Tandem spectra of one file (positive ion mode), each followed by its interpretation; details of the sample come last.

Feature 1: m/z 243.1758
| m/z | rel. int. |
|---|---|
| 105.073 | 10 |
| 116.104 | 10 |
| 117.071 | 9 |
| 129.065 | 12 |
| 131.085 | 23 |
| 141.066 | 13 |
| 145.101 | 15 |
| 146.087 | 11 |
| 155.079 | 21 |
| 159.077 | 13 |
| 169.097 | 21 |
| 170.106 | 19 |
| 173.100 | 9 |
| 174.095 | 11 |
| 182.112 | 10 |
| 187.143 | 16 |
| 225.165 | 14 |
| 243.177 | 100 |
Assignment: Composition C17H23O+; not identified further. Some main peaks are unassigned, so the spectrum may be mixed. Eluted at 290 s.

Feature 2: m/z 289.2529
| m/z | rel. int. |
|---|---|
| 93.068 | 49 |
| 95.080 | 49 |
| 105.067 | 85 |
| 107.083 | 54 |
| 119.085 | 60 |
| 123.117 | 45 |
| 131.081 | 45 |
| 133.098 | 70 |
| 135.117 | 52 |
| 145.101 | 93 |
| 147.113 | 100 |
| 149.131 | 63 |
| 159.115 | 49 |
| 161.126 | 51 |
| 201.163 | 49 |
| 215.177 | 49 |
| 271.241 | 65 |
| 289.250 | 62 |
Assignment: Composition C20H33O+; not identified further. Some main peaks are unassigned, so the spectrum may be mixed. Eluted at 296 s.

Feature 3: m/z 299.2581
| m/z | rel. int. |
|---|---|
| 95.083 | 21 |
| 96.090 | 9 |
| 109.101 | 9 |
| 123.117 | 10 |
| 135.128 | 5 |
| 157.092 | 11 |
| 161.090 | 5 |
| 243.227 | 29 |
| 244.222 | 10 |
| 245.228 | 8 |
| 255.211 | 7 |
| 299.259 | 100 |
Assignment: Ion formula probably C18H35O3+. This scan alone may not settle the call. Eluted at 297 s.

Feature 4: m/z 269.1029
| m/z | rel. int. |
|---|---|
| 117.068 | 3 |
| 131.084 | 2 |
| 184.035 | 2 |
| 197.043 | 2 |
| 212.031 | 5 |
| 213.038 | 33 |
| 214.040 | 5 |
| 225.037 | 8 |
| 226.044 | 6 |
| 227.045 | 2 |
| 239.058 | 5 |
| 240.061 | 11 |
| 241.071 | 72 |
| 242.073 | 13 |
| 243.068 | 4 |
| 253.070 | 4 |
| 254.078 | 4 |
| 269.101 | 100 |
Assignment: Mass differences fit C2H4 to 241.071, C4H8 to 213.038. Candidate ion formulas, none certain: C13H17O6+ (score 0.74, explains 62%). If right, neutral C13H16O6, [M+H]+. Under C13H17O6+: main product ions: 253.070 C12H13O6+, 241.071 C11H13O6+, 225.037 C10H9O6+, 213.038 C9H9O6+. Eluted at 304 s.

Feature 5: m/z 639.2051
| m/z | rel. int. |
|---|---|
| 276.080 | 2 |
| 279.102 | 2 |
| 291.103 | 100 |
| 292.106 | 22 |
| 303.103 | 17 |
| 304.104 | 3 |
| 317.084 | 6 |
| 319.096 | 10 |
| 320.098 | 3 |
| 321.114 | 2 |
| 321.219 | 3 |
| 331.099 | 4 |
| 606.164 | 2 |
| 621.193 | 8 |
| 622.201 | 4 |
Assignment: Candidate ion formulas, none certain: C28H35N2O15+ (score 0.38, explains 100%); C21H40N2O18P+ (score 0.19, explains 100%). Eluted at 306 s.

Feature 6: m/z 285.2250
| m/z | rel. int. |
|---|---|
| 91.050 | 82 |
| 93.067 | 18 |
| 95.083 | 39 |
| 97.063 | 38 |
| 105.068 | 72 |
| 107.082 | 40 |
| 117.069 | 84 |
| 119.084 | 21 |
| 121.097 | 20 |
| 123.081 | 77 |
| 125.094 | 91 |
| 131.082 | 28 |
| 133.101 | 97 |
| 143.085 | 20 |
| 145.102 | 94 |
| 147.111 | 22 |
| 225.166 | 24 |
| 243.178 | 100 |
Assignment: Ion formula probably C20H29O+. This scan alone may not settle the call. Some main peaks are unassigned, so the spectrum may be mixed. Eluted at 307 s.

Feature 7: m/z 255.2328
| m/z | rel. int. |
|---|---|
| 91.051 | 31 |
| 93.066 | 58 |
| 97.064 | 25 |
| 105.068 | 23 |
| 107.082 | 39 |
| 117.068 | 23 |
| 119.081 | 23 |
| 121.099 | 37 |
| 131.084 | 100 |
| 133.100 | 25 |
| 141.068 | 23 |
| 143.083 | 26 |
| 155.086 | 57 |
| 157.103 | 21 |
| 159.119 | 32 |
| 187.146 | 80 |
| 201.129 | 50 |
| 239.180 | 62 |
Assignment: Ion formula probably C16H31O2+. Some main peaks are unassigned, so the spectrum may be mixed. Eluted at 310 s.

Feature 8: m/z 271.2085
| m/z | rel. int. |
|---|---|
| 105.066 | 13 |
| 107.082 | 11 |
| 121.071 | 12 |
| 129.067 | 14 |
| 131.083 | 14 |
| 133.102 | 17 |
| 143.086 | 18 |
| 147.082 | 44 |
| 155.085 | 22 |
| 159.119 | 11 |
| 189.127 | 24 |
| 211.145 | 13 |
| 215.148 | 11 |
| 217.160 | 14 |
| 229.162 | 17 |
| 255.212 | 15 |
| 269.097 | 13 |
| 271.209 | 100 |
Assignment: Mass differences fit C3H6 to 229.162. Eluted at 311 s.

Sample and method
Source: Streptomyces sp. QL37
Instrument: microTOF LC
Preparation in this study: Culture extracts diluted 1:10 and analysed by microTOF LC-MS; media controls diluted 1:10 or 1:100.
Sample metadata: genotype: empty vector pSET152; medium: minimal medium (MM)
Project: Streptomyces species QL37 standards
